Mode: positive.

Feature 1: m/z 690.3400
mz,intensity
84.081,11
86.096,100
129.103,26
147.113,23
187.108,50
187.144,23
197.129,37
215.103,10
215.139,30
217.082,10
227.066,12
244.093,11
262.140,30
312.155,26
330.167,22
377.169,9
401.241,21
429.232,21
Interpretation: Fragments with one fitting formula: 129.103 C6H13N2O+, 86.096 C5H12N+, 84.081 C5H10N+. Often a marker: 86.096 (leucine or isoleucine immonium); isomers are possible. Formula: undetermined. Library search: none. Eluted at 1.2 min.

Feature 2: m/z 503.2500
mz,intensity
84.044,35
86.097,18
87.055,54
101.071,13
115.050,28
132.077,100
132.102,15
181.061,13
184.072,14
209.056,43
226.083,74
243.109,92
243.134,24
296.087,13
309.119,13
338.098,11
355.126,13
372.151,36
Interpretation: Ion C20H35N6O9+, likely [M+H]+ of C20H34N6O9; structure open. A better scan would help confirm this. Eluted at 1.2 min.
Assigned peaks: 84.044: C4H6NO+; 86.097: C5H12N+; 87.055: C3H7N2O+; 101.071: C4H9N2O+; 115.050: C4H7N2O2+; 132.077: C4H10N3O2+; 132.102: C6H14NO2+; 181.061: C8H9N2O3+; 184.072: C7H10N3O3+; 226.083: C9H12N3O4+; 338.098: C16H18O8+•; 355.126: C14H19N4O7+ (C6H16N2O2 lost); 372.151: C14H22N5O7+ (C6H13NO2 lost)

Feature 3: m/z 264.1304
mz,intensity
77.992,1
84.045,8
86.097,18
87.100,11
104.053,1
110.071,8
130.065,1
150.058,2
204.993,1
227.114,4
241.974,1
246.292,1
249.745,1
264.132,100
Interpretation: [M+Na]+ of C11H19N3O3; a weak lead is CC(C)CC1NC(=O)C(CCC(N)=O)NC1=O or something close to it. Likely class: Carboxylic acids and derivatives. This ion alone may not settle the call. Eluted at 1.3 min.
Assigned peaks: 84.045: C4H6NO+ (C7H13N2NaO2 lost); 86.097: C5H12N+ (C6H7N2NaO3 lost); 110.071: C5H8N3+ (C6H11NaO3 lost); 130.065: C9H8N+ (C2H11N2NaO3 lost); 264.132: C11H19N3NaO3+ precursor

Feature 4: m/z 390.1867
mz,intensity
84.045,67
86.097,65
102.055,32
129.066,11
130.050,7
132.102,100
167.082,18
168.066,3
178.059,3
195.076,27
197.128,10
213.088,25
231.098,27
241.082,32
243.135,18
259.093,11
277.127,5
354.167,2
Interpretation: [M+H]+ of C16H27N3O8; a weak lead is Glu-Glu-Leu, CC(C)CC(NC(=O)C(CCC(=O)O)NC(=O)C(N)CCC(=O)O)C(=O)O or something close to it. Likely class: Polypeptides. Eluted at 1.3 min.
Assigned peaks: 84.045: C4H6NO+; 86.097: C5H12N+; 102.055: C4H8NO2+; 129.066: C5H9N2O2+; 130.050: C5H8NO3+; 132.102: C6H14NO2+; 167.082: C8H11N2O2+; 195.076: C9H11N2O3+ (C7H17NO5 lost); 197.128: C10H17N2O2+ (C6H11NO6 lost); 213.088: C9H13N2O4+ (C7H15NO4 lost); 231.098: C9H15N2O5+ (C7H13NO3 lost); 241.082: C10H13N2O5+ (C6H15NO3 lost); 243.135: C11H19N2O4+ (C5H9NO4 lost); 259.093: C10H15N2O6+ (C6H13NO2 lost)
Possible structures for C16H27N3O8 [M+H]+ (probability): 34% Glu-Glu-Leu, CC(C)CC(NC(=O)C(CCC(=O)O)NC(=O)C(N)CCC(=O)O)C(=O)O; 10% Glu-Glu-Ile, CCC(C)C(NC(=O)C(CCC(=O)O)NC(=O)C(N)CCC(=O)O)C(=O)O; 56% other

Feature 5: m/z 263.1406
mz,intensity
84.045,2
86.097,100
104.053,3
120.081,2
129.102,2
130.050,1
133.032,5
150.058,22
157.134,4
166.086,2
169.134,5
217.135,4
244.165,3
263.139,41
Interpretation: Fragments with one fitting formula: 86.097 C5H12N+. Often a marker: 86.097 (leucine or isoleucine immonium); isomers are possible. Ranked ion formulas (unconfirmed): C14H19N2O3+, score 0.41. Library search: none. Eluted at 1.4 min.

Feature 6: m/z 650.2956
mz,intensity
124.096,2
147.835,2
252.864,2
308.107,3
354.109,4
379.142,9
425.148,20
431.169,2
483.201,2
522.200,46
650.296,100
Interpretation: Tentative composition C27H45N7NaO8S+. Eluted at 1.4 min.

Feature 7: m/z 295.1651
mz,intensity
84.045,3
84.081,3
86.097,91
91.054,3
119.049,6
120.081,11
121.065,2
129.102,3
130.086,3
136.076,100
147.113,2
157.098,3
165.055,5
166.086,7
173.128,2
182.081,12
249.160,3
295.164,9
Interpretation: Likely Ile-Tyr, CCC(C)C(N)C(=O)NC(Cc1ccc(O)cc1)C(=O)O or a close isomer (C15H22N2O4, [M+H]+). Likely class: Carboxylic acids and derivatives. Eluted at 1.5 min.
Assigned peaks: 86.097: C5H12N+; 119.049: C8H7O+ (C7H16N2O3 lost); 120.081: C8H10N+ (C7H13NO4 lost); 136.076: C8H10NO+ (C7H13NO3 lost); 165.055: C9H9O3+ (C6H14N2O lost); 166.086: C9H12NO2+ (C6H11NO2 lost); 182.081: C9H12NO3+ (C6H11NO lost); 295.164: C15H23N2O4+ precursor
Possible structures for C15H22N2O4 [M+H]+ (probability): 30% H-Leu-Tyr-OH, CC(C)CC(N)C(=O)NC(Cc1ccc(O)cc1)C(=O)O; 6% Ile-Tyr, CCC(C)C(N)C(=O)NC(Cc1ccc(O)cc1)C(=O)O; 6% H-Tyr-Leu-OH, CC(C)CC(NC(=O)C(N)Cc1ccc(O)cc1)C(=O)O; 58% other

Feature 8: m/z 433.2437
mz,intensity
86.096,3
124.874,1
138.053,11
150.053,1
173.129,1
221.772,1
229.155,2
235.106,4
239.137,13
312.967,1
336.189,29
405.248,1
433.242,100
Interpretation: [M+Na]+ of C20H34N4O5; a weak lead is CC(C)C(N)C(=O)NC(C(=O)N1CCCC1C(=O)N1CCCC1C(=O)O)C(C)C or something close to it. Likely class: Polypeptides. Eluted at 1.5 min.
Assigned peaks: 86.096: C5H12N+; 138.053: C5H9NNaO2+; 150.053: C6H9NNaO2+; 229.155: C11H21N2O3+; 235.106: C10H16N2NaO3+ (C10H18N2O2 lost); 239.137: C10H20N2NaO3+ (C10H14N2O2 lost); 336.189: C15H27N3NaO4+ (C5H7NO lost); 405.248: C19H34N4NaO4+ (CO lost); 433.242: C20H34N4NaO5+ precursor
Possible structures for C20H34N4O5 [M+Na]+ (probability): 67% CC(C)C(N)C(=O)NC(C(=O)N1CCCC1C(=O)N1CCCC1C(=O)O)C(C)C; 33% other

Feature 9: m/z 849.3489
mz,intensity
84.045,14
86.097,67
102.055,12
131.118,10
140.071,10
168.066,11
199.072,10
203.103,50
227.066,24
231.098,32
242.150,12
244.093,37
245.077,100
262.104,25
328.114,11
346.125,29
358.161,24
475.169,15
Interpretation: Ion C33H53N8O18+, likely [M+H]+ of C33H52N8O18; structure open. Eluted at 1.5 min.
Assigned peaks: 84.045: C4H6NO+; 86.097: C5H12N+; 102.055: C4H8NO2+; 131.118: C6H15N2O+; 140.071: C7H10NO2+; 168.066: C8H10NO3+; 199.072: C8H11N2O4+; 242.150: C11H20N3O3+

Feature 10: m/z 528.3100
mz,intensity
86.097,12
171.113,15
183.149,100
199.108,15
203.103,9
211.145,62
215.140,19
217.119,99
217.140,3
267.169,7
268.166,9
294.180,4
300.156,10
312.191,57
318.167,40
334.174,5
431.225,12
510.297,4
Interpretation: Fragments with one fitting formula: 86.097 C5H12N+. Ranked ion formulas (unconfirmed): C26H46N3O6S+, score 0.10. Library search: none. Eluted at 1.6 min.

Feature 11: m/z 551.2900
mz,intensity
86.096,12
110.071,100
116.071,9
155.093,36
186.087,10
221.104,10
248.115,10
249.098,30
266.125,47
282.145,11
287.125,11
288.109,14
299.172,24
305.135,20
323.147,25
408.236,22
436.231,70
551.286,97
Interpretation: Fragments with one fitting formula: 116.071 C5H10NO2+, 86.096 C5H12N+. Formula: undetermined. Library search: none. Eluted at 1.6 min.

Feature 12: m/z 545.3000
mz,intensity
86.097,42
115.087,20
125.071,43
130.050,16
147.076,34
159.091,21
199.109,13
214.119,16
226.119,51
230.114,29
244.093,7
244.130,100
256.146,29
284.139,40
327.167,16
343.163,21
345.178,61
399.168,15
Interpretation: Fragments with one fitting formula: 159.091 C10H11N2+, 147.076 C5H11N2O3+, 130.050 C5H8NO3+, 115.087 C5H11N2O+, 86.097 C5H12N+. Often a marker: 159.091 (tryptophan immonium), 86.097 (leucine or isoleucine immonium); isomers are possible. Formula: undetermined. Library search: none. Eluted at 1.6 min.

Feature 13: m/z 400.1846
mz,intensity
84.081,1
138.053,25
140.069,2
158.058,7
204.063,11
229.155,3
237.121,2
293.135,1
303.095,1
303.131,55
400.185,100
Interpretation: [M+Na]+ of C19H27N3O5; a weak lead is Tyr-Val-Pro, CC(C)C(NC(=O)C(N)Cc1ccc(O)cc1)C(=O)N1CCCC1C(=O)O or something close to it. Likely class: Carboxylic acids and derivatives. Eluted at 1.6 min.
Assigned peaks: 138.053: C5H9NNaO2+; 158.058: C8H9NNaO+; 204.063: C9H11NNaO3+ (C10H16N2O2 lost); 303.131: C14H20N2NaO4+ (C5H7NO lost); 400.185: C19H27N3NaO5+ precursor
Possible structures for C19H27N3O5 [M+Na]+ (probability): 19% Tyr-Val-Pro, CC(C)C(NC(=O)C(N)Cc1ccc(O)cc1)C(=O)N1CCCC1C(=O)O; 12% Val-Tyr-Pro, CC(C)C(N)C(=O)NC(Cc1ccc(O)cc1)C(=O)N1CCCC1C(=O)O; 69% other

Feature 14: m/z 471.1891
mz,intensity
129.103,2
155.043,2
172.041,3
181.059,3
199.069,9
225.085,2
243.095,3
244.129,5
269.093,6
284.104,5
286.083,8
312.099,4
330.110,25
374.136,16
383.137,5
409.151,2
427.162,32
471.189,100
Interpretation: Likely CSCCC(NC(=O)C(NC(=O)C(N)C(C)O)C(C)O)C(=O)N1CCCC1C(=O)O or a close isomer (C18H32N4O7S, [M+Na]+). Likely class: Carboxylic acids and derivatives. Eluted at 1.6 min.
Assigned peaks: 129.103: C6H13N2O+; 155.043: C4H8N2NaO3+; 172.041: C5H11NNaO2S+; 181.059: C6H10N2NaO3+; 199.069: C6H12N2NaO4+; 244.129: C10H18N3O4+; 286.083: C9H17N3NaO4S+ (C9H15NO3 lost); 312.099: C11H19N3NaO4S+ (C7H13NO3 lost); 330.110: C11H21N3NaO5S+ (C7H11NO2 lost); 409.151: C16H26N4NaO5S+ (C2H6O2 lost); 471.189: C18H32N4NaO7S+ precursor
Possible structures for C18H32N4O7S [M+Na]+ (probability): 74% CSCCC(NC(=O)C(NC(=O)C(N)C(C)O)C(C)O)C(=O)N1CCCC1C(=O)O; 26% other

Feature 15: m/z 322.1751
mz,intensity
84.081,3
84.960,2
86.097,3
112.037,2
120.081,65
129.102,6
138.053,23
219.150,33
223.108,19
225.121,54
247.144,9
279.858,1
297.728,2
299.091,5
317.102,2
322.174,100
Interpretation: Ion C14H25N3NaO4+, likely [M+Na]+ of C14H25N3O4; structure open. A better scan would help confirm this. Eluted at 1.6 min.
Assigned peaks: 84.081: C5H10N+; 86.097: C5H12N+; 120.081: C8H10N+; 129.102: C6H13N2O+ (C8H12NNaO3 lost); 138.053: C5H9NNaO2+ (C9H16N2O2 lost); 219.150: C13H19N2O+ (CH6NNaO3 lost); 223.108: C11H15N2O3+ (C3H10NNaO lost); 225.121: C9H18N2NaO3+ (C5H7NO lost); 247.144: C14H19N2O2+ (H6NNaO2 lost); 322.174: C14H25N3NaO4+ precursor

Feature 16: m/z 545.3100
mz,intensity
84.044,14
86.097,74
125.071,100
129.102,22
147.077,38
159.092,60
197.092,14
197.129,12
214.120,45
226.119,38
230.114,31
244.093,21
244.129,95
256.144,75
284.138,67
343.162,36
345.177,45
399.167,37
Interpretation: Fragments with one fitting formula: 159.092 C10H11N2+, 86.097 C5H12N+, 84.044 C4H6NO+. Often a marker: 159.092 (tryptophan immonium), 86.097 (leucine or isoleucine immonium); isomers are possible. Formula: undetermined. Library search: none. Eluted at 1.6 min.

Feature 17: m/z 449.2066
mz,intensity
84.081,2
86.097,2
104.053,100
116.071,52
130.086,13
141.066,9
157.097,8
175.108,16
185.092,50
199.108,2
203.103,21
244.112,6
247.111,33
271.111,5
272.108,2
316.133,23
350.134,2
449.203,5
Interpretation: [M+H]+ of C18H32N4O7S; a weak lead is CSCCC(NC(=O)C(NC(=O)C(N)C(C)O)C(C)O)C(=O)N1CCCC1C(=O)O or something close to it. Likely class: Carboxylic acids and derivatives. Eluted at 1.6 min.
Assigned peaks: 104.053: C4H10NS+; 116.071: C5H10NO2+; 130.086: C6H12NO2+; 141.066: C6H9N2O2+; 157.097: C7H13N2O2+; 175.108: C7H15N2O3+; 185.092: C8H13N2O3+; 203.103: C8H15N2O4+; 247.111: C10H19N2O3S+; 271.111: C12H19N2O3S+ (C6H14N2O4 lost); 316.133: C13H22N3O4S+ (C5H11NO3 lost); 449.203: C18H33N4O7S+ precursor
Possible structures for C18H32N4O7S [M+H]+ (probability): 55% CSCCC(NC(=O)C(NC(=O)C(N)C(C)O)C(C)O)C(=O)N1CCCC1C(=O)O; 45% other

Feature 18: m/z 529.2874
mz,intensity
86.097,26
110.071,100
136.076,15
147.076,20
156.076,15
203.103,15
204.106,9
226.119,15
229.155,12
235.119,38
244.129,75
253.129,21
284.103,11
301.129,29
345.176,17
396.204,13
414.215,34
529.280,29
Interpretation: Fragments with one fitting formula: 156.076 C6H10N3O2+, 147.076 C5H11N2O3+, 86.097 C5H12N+. Often a marker: 86.097 (leucine or isoleucine immonium); isomers are possible. Formula: undetermined. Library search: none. Eluted at 1.6 min.

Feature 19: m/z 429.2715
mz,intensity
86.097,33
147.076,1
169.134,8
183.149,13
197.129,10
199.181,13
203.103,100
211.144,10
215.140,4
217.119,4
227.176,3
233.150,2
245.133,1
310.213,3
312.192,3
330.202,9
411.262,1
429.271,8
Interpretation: Ion C20H37N4O6+, likely [M+H]+ of C20H36N4O6; structure open. Likely class: Polypeptides. Eluted at 1.7 min.
Assigned peaks: 86.097: C5H12N+; 169.134: C9H17N2O+; 183.149: C10H19N2O+; 197.129: C10H17N2O2+; 199.181: C11H23N2O+; 203.103: C8H15N2O4+; 211.144: C11H19N2O2+; 330.202: C15H28N3O5+ (C5H9NO lost); 429.271: C20H37N4O6+ precursor

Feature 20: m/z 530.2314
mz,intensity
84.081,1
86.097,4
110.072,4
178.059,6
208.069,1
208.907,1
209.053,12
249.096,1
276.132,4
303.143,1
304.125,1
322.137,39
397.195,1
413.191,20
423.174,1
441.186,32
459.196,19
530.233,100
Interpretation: Ion C22H33N7NaO7+, likely [M+Na]+ of C22H33N7O7; structure open. This ion alone may not settle the call. Eluted at 1.7 min.
Assigned peaks: 86.097: C5H12N+; 110.072: C5H8N3+; 178.059: C6H9N3NaO2+; 209.053: C7H10N2NaO4+; 276.132: C12H19N3NaO3+; 530.233: C22H33N7NaO7+ precursor

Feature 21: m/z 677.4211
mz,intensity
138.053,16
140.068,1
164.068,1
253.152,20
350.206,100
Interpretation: Tentative composition C32H58N6NaO8+. Eluted at 1.7 min.
Assigned peaks: 138.053: C5H9NNaO2+

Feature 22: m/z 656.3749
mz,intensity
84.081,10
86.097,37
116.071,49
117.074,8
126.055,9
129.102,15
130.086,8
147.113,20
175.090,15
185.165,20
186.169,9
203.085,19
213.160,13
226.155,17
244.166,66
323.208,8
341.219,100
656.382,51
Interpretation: Fragments with one fitting formula: 147.113 C6H15N2O2+, 116.071 C5H10NO2+, 86.097 C5H12N+, 84.081 C5H10N+. Often a marker: 86.097 (leucine or isoleucine immonium); isomers are possible. Formula: undetermined. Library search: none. Eluted at 1.7 min.

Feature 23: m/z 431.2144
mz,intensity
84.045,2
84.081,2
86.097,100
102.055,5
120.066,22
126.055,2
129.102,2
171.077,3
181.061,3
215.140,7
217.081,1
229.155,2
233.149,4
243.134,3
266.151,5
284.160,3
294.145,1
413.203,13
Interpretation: Tentative composition C18H31N4O8+. Eluted at 1.7 min.
Assigned peaks: 86.097: C5H12N+; 102.055: C4H8NO2+; 120.066: C4H10NO3+; 215.140: C10H19N2O3+; 266.151: C13H20N3O3+ (C5H11NO5 lost); 413.203: C18H29N4O7+ (H2O lost)

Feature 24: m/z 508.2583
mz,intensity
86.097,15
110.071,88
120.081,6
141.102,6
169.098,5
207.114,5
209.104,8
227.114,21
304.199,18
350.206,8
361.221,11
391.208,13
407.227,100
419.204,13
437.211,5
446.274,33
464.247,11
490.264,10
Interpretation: Fragments with one fitting formula: 120.081 C8H10N+, 86.097 C5H12N+. Often a marker: 86.097 (leucine or isoleucine immonium); isomers are possible. Formula: undetermined. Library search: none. Eluted at 1.7 min.

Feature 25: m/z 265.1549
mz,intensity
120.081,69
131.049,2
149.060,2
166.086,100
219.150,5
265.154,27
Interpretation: [M+H]+ of C14H20N2O3; a weak lead is 2-(5-aminopentanoylamino)-3-phenylpropanoic acid, NCCCCC(=O)NC(Cc1ccccc1)C(=O)O or something close to it. Likely class: Carboxylic acids and derivatives. Eluted at 1.8 min.
Assigned peaks: 120.081: C8H10N+ (C6H11NO3 lost); 166.086: C9H12NO2+ (C5H9NO lost); 219.150: C13H19N2O+ (CH2O2 lost); 265.154: C14H21N2O3+ precursor
Possible structures for C14H20N2O3 [M+H]+ (probability): 24% 2-(5-aminopentanoylamino)-3-phenylpropanoic acid, NCCCCC(=O)NC(Cc1ccccc1)C(=O)O; 11% 2-(4-aminopentanoylamino)-3-phenylpropanoic acid, CC(N)CCC(=O)NC(Cc1ccccc1)C(=O)O; 4% 2-[(4-amino-2-methylbutanoyl)amino]-3-phenylpropanoic acid, CC(CCN)C(=O)NC(Cc1ccccc1)C(=O)O; 61% other

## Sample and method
Mass spectrometer: Q Exactive
Medium: LB agar
Run type: medium control
Title: Pseud Bac timecourse 2
